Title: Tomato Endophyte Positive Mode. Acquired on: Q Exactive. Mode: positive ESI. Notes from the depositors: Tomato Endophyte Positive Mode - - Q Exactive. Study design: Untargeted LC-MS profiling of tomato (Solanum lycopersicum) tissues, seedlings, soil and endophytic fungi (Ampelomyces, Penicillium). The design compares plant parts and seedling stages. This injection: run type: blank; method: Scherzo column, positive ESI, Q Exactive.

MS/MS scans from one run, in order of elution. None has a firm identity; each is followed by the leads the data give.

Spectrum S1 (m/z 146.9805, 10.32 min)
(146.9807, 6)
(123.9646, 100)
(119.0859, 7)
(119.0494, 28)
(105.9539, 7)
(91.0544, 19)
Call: Unassigned.

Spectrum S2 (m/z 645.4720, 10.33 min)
(645.4715, 100) (precursor)
(639.3950, 1)
(389.2312, 10) (C21H34NaO5+)
(333.2037, 17) (C18H30NaO4+)
(331.0805, 1)
(313.2712, 1)
(282.1039, 1)
(209.0790, 1) (C9H14NaO4+)
(135.1172, 1) (C10H15+)
(123.0419, 2) (C5H8NaO2+)
(109.1014, 1) (C8H13+)
(105.0702, 1) (C8H9+)
(95.0857, 1) (C7H11+)
(91.0541, 1) (C7H7+)
(81.0702, 1) (C6H9+)
(72.0820, 1)
(71.0859, 1) (C5H11+)
Call: Tentative composition C37H66NaO7+. (p = 0.56)

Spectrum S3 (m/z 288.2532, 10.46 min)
(288.2535, 100) (precursor)
(270.2435, 3) (C16H32NO2+ (loss of H2O))
(242.2487, 32) (C15H32NO+ (loss of CH2O2))
(163.0392, 3)
(150.9920, 5)
(88.0760, 56) (C4H10NO+)
(74.0605, 18) (C3H8NO+)
Call: Ion C16H34NO3+, likely [M+H]+ of C16H33NO3; structure open. Class: Carboxylic acids and derivatives. (p = 0.94).
Candidates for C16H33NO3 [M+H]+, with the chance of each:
- 2-[dodecyl(2-hydroxyethyl)amino]acetic acid, CCCCCCCCCCCCN(CCO)CC(=O)O, p=25%
- none of these, p=75%

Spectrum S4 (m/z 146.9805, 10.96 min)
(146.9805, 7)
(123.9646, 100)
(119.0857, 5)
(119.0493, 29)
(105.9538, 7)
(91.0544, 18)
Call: Unknown.

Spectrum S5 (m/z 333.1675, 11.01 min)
(333.1673, 100) (precursor)
(284.8543, 1)
(277.1051, 2) (C13H18NaO5+ (loss of C4H8))
(240.2688, 1)
(173.1326, 1) (C13H17+ (loss of C4H9NaO5))
(159.1168, 2) (C12H15+ (loss of C5H11NaO5))
(157.1015, 1) (C12H13+ (loss of C5H13NaO5))
(141.0698, 2) (C11H9+ (loss of C6H17NaO5))
(133.1012, 1) (C10H13+)
(131.0858, 2) (C10H11+)
(129.0701, 1) (C10H9+)
(125.1079, 1)
(123.1171, 1) (C9H15+)
(123.0806, 1) (C8H11O+)
(121.1012, 3) (C9H13+)
(119.0859, 4) (C9H11+)
(117.0696, 1) (C9H9+)
(109.1018, 1) (C8H13+)
(109.0650, 1) (C7H9O+)
(107.0857, 3) (C8H11+)
(105.0702, 4) (C8H9+)
(98.9846, 5)
(95.0858, 4) (C7H11+)
(95.0492, 2) (C6H7O+)
(93.0703, 4) (C7H9+)
(92.0576, 1)
(91.0544, 12) (C7H7+)
(83.0858, 1) (C6H11+)
(81.0702, 4) (C6H9+)
(79.0545, 1) (C6H7+)
Call: Tentative composition C17H26NaO5+. (p = 0.80)

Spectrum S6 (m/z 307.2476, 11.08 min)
(289.1832, 5)
(275.1997, 19)
(173.1539, 100) (C10H21O2+ (loss of C6H14O3))
(163.1123, 8) (C11H15O+ (loss of C5H20O4))
(159.1173, 9) (C12H15+ (loss of C4H20O5))
(149.0965, 11) (C10H13O+ (loss of C6H22O4))
(147.1171, 5) (C11H15+ (loss of C5H20O5))
(145.1015, 5) (C11H13+ (loss of C5H22O5))
(137.0964, 11) (C9H13O+ (loss of C7H22O4))
(135.1173, 11) (C10H15+ (loss of C6H20O5))
(135.0804, 4) (C9H11O+ (loss of C7H24O4))
(133.1015, 13) (C10H13+ (loss of C6H22O5))
(131.0858, 10) (C10H11+ (loss of C6H24O5))
(123.1171, 9) (C9H15+ (loss of C7H20O5))
(123.0804, 16) (C8H11O+ (loss of C8H24O4))
(121.1013, 14) (C9H13+ (loss of C7H22O5))
(121.0652, 5) (C8H9O+ (loss of C8H26O4))
(119.0857, 13) (C9H11+ (loss of C7H24O5))
(117.0911, 75) (C6H13O2+ (loss of C10H22O3))
(117.0702, 5) (C9H9+ (loss of C7H26O5))
(115.1119, 94) (C7H15O+ (loss of C9H20O4))
(109.1016, 24) (C8H13+ (loss of C8H22O5))
(109.0650, 10) (C7H9O+ (loss of C9H26O4))
(107.0854, 19) (C8H11+)
(105.0701, 19) (C8H9+)
(101.0962, 4) (C6H13O+)
(97.1012, 16) (C7H13+)
(97.0652, 9) (C6H9O+)
(95.0857, 36) (C7H11+)
(95.0493, 9) (C6H7O+)
(93.0699, 21) (C7H9+)
(91.0543, 18) (C7H7+)
(83.0858, 5) (C6H11+)
(83.0493, 10) (C5H7O+)
(81.0702, 34) (C6H9+)
(79.0545, 15) (C6H7+)
Call: Ion C16H35O5+, likely [M+H]+ of C16H34O5; structure open. (p = 0.89).
Candidates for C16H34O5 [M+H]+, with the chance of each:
- CCCCOCC(C)OCC(C)OCC(C)OCC(C)O, p=23%
- 2-[2-[2-(2-butoxypropoxy)propoxy]propoxy]propan-1-ol, CCCCOC(C)COC(C)COC(C)COC(C)CO, p=7%
- none of these, p=70%

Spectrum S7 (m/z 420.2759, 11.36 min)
(251.1647, 21) (C15H23O3+ (piece *C(C)(C)c1ccc(OCC(C)OCC(C)O)cc1))
(193.1227, 80) (C12H17O2+ (piece *C(C)(C)c1ccc(OCC(C)O)cc1))
(175.1122, 17) (C12H15O+)
(135.0807, 100) (C9H11O+)
(107.0494, 12) (C7H7O+)
Call: [M+NH4]+ of C24H34O5, probably CC(O)COc1ccc(C(C)(C)c2ccc(OCC(C)OCC(C)O)cc2)cc1. Class: Benzene and substituted derivatives. (p = 0.72).
Candidates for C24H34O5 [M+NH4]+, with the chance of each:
- CC(O)COc1ccc(C(C)(C)c2ccc(OCC(C)OCC(C)O)cc2)cc1, p=72%
- none of these, p=28%

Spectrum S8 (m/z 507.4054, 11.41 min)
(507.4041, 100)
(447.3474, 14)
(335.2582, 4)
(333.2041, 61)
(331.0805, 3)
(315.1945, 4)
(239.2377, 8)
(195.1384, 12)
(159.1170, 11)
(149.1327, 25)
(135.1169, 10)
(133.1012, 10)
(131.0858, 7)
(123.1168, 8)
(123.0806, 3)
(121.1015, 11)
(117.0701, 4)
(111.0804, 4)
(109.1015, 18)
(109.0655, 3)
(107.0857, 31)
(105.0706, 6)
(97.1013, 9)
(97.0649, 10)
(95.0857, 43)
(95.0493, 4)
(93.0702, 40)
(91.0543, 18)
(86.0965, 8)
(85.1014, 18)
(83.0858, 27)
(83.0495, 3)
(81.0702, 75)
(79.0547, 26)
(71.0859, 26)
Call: Small ions: 159.1170 C12H15+, 149.1327 C11H17+, 135.1169 C10H15+, 133.1012 C10H13+, 131.0858 C10H11+, 123.1168 C9H15+, 121.1015 C9H13+, 117.0701 C9H9+, 109.1015 C8H13+, 107.0857 C8H11+, 105.0706 C8H9+, 97.1013 C7H13+, 97.0649 C6H9O+, 95.0857 C7H11+, 95.0493 C6H7O+, 93.0702 C7H9+, 91.0543 C7H7+, 86.0965 C5H12N+, 85.1014 C6H13+, 83.0858 C6H11+, 81.0702 C6H9+, 79.0547 C6H7+, 71.0859 C5H11+. Commonly read as 91.0543 (benzyl or tropylium), though other structures fit.
